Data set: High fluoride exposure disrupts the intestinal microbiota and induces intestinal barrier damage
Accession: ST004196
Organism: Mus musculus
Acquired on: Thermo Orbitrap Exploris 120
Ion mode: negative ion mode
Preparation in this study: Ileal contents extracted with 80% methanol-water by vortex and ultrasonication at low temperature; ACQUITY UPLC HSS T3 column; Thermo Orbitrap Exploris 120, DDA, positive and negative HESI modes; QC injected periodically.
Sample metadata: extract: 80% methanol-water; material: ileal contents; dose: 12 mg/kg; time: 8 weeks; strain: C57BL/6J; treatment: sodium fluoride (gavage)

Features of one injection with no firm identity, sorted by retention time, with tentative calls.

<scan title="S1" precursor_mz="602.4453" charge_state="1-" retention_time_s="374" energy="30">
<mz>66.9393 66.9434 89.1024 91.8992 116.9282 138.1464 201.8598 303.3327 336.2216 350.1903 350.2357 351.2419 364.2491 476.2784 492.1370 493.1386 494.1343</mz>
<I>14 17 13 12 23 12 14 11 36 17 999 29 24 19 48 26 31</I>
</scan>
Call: No formula scored well. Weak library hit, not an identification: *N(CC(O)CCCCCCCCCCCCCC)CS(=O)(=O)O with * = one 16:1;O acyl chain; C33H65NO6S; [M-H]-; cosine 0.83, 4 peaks.

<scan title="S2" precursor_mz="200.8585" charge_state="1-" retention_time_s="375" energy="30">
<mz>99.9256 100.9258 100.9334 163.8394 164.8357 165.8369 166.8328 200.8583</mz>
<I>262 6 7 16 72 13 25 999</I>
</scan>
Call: Reads as inorganic or metal-containing ion. (p = 0.80)

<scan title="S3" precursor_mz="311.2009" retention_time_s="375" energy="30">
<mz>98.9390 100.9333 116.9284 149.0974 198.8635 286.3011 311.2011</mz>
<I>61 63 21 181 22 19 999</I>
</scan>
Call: Likely formula C21H28O2 ([M-H]-, ion C21H27O2-).

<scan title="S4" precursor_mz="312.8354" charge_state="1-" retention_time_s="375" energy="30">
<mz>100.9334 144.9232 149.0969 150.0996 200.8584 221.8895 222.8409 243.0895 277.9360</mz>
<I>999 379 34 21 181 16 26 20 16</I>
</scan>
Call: Reads as inorganic or metal-containing ion. (p = 0.80)

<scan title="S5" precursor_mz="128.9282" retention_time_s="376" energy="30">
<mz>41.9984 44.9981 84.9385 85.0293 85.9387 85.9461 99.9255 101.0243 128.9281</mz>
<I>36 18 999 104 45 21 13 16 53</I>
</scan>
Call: Reads as inorganic or metal-containing ion. (p = 0.80)

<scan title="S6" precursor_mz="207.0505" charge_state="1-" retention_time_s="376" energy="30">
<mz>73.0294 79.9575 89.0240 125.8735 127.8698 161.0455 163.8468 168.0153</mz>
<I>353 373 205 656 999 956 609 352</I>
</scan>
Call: Neutral losses: CH2O2 to 161.0455. Composition C7H11O7-; not identified further. This scan alone may not settle the call. Much of the strong signal is not assigned to this ion.

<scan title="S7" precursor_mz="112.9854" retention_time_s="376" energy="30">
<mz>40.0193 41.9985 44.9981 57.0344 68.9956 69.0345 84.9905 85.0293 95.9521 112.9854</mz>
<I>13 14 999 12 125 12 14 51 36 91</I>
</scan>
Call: Neutral losses: CO2 to 68.9956. Composition C2F3O2-; not identified further. Much of the strong signal is not assigned to this ion.

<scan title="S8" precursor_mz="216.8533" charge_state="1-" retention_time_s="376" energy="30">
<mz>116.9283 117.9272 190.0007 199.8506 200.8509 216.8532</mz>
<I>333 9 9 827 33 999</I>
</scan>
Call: Reads as inorganic or metal-containing ion. (p = 0.80)

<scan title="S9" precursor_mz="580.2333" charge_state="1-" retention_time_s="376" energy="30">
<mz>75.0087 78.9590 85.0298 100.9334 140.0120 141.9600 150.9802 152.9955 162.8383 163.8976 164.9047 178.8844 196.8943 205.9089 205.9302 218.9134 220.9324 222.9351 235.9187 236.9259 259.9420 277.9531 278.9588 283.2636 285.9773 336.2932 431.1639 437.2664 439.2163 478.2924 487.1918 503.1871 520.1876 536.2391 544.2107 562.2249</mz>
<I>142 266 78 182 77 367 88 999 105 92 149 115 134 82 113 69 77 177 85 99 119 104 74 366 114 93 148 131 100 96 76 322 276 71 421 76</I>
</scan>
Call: No formula scored well. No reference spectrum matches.

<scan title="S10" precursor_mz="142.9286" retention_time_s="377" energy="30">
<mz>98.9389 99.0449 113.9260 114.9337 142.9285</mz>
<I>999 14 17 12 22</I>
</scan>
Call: Reads as inorganic or metal-containing ion. (p = 0.80)

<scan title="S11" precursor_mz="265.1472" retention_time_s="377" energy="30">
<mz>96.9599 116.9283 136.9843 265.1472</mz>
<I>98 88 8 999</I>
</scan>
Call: Ion formula probably C12H25O4S-. (p = 0.54).
Candidates for C12H26O4S [M-H]-, with the chance of each: Dodecyl sulfate, CCCCCCCCCCCCOS(=O)(=O)O 0.30; something else 0.70

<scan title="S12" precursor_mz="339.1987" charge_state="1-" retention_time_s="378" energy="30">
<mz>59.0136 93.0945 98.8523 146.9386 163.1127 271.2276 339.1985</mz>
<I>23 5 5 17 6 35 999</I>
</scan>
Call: No formula scored well. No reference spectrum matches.

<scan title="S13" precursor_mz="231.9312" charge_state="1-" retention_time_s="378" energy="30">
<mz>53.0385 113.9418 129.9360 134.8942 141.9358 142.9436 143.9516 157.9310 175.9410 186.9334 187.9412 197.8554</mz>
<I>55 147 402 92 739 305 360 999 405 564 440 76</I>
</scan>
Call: Reads as inorganic or metal-containing ion. (p = 0.80)

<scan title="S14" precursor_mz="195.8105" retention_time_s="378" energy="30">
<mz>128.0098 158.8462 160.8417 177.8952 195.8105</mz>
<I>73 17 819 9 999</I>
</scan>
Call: Reads as inorganic or metal-containing ion. This scan alone may not settle the call. (p = 0.78)

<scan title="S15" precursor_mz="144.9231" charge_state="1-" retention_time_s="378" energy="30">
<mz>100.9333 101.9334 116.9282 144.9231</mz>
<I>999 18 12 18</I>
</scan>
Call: Reads as inorganic or metal-containing ion. This scan alone may not settle the call. (p = 0.78)

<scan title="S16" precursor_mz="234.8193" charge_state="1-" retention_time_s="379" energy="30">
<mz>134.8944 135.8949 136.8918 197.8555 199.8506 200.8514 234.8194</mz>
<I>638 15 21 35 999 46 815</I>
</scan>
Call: Reads as inorganic or metal-containing ion. (p = 0.80)
